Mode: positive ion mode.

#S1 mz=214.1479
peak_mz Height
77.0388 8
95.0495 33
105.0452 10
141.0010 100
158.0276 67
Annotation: Not annotated. The spectrum may be mixed. Eluted at 775 s. Energy setting: 30.

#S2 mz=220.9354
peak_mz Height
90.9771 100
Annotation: Reads as inorganic or metal-containing ion. Eluted at 774 s. Energy setting: 30.

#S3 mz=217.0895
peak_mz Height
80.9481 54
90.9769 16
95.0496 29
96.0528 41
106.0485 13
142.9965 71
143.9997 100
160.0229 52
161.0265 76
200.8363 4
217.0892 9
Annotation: Losses from the precursor: C4H8 to 161.0265. Low-mass fragments fit 95.0496 C6H7O+. Eluted at 774 s. Energy setting: 30.

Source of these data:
Organism: Homo sapiens
MS platform: Thermo Q Exactive Plus Orbitrap
Sample metadata: method: CSH, positive mode; time: time point 19; material: jejunum lumen supernatant; factor: Time point 19
Data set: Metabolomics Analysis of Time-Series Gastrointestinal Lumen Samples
